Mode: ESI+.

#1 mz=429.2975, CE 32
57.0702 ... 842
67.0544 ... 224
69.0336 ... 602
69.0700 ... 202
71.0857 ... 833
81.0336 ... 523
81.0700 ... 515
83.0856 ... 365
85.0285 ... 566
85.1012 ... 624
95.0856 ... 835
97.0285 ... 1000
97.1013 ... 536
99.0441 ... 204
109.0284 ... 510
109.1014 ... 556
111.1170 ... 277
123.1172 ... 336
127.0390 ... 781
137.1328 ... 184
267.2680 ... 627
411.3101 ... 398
Ranked ion formulas (unconfirmed): C25H42NaO4+, score 0.69. If right, neutral C25H42O4, [M+Na]+. If C25H42NaO4+: fragment formulas: 267.2680 C18H35O+, 137.1328 C10H17+, 127.0390 C6H7O3+, 123.1172 C9H15+, 111.1170 C8H15+, 109.1014 C8H13+, 109.0284 C6H5O2+, 99.0441 C5H7O2+, 97.1013 C7H13+, 97.0285 C5H5O2+, 95.0856 C7H11+, 85.1012 C6H13+, 85.0285 C4H5O2+, 83.0856 C6H11+, 81.0700 C6H9+, 81.0336 C5H5O+, 71.0857 C5H11+, 69.0700 C5H9+, 69.0336 C4H5O+, 67.0544 C5H7+, 57.0702 C4H9+. The spectrum may be mixed. RT 16.3 min.

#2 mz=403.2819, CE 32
81.0699 ... 267 [C6H9+]
83.0856 ... 119 [C6H11+]
93.0696 ... 159 [C7H9+]
95.0857 ... 208 [C7H11+]
97.1013 ... 134 [C7H13+]
107.0863 ... 134 [C8H11+]
109.1015 ... 124 [C8H13+]
119.0840 ... 200
121.1007 ... 182 [C9H13+]
129.0193 ... 172 [C5H5O4+]
131.0857 ... 114 [C10H11+]
135.1177 ... 130 [C10H15+]
147.1167 ... 174 [C11H15+]
157.0129 ... 120
284.2658 ... 157
302.7682 ... 103
357.3162 ... 106
367.3004 ... 199
371.1880 ... 302
375.2549 ... 119
385.3071 ... 570
403.2817 ... 1000 [C23H40NaO4+ precursor]
Best ion formula, uncertain: C23H40NaO4+. Another ion of the same compound would help confirm this. Confidence 0.74. RT 16.3 min.

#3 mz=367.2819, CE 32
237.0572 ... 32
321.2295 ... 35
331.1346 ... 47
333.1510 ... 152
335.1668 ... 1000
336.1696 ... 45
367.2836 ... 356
Ion formula C20H40NaO4+; adduct and structure open. Another ion of the same compound would help confirm this. Much of the strong signal is not assigned to this ion. RT 16.3 min.

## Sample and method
Organism: Homo sapiens
Instrument: Thermo Q Exactive HF-X Orbitrap
Material: NIST SRM 1950 blood plasma
Run type: standard
This injection: chromatography: Reversed phase; Acquity UPLC HSS T3 C18 (100 x 2.1mm, 1.8um)
Project: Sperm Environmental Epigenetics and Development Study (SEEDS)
